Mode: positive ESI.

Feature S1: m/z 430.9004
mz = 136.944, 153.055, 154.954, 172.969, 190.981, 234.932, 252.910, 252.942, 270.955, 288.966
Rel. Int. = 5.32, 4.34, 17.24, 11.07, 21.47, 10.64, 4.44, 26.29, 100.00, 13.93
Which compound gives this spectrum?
Likely inorganic or metal-containing ion. Observed at 4.8 min.

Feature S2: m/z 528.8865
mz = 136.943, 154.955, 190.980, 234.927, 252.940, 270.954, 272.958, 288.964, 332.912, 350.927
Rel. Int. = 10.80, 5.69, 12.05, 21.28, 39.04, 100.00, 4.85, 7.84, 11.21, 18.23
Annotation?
Likely inorganic or metal-containing ion. Observed at 4.8 min.

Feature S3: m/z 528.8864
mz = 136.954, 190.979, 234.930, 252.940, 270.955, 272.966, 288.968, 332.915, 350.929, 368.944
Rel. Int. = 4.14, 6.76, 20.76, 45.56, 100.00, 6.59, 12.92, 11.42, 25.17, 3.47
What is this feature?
Likely inorganic or metal-containing ion. Observed at 4.7 min.

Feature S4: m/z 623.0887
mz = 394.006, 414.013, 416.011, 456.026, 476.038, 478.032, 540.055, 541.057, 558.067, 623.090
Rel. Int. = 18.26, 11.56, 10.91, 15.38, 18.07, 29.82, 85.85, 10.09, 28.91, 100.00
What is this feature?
Formula candidates: C18H29N2O18P2+, score 0.11. Observed at 1.5 min.

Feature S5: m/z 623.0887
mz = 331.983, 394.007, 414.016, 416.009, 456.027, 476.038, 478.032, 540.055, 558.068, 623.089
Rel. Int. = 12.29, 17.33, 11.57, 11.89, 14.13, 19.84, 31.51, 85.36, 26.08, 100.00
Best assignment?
Formula candidates: C18H29N2O18P2+, score 0.12. Observed at 1.6 min.

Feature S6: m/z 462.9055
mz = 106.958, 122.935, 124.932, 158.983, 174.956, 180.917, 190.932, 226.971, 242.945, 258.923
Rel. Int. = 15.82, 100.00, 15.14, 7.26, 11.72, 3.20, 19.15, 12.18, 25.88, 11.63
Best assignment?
Likely inorganic or metal-containing ion. Observed at 1.1 min.

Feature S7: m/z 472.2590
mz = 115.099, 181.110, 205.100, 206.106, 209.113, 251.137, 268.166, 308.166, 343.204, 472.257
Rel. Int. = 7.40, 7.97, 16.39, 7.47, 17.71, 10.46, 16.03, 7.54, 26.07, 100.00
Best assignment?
Unassigned. Observed at 4.2 min.

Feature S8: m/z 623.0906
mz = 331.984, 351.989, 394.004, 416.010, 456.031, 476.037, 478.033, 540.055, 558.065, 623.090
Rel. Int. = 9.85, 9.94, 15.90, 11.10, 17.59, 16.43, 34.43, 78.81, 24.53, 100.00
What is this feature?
Formula candidates: C18H29N2O18P2+, score 0.09. Observed at 1.4 min.

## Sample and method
Source given for the study: Colostethus panamansis
Mass spectrometer: maXis
Sample: extract: ethyl acetate; medium: R2A broth; setting: ventral skin
Title: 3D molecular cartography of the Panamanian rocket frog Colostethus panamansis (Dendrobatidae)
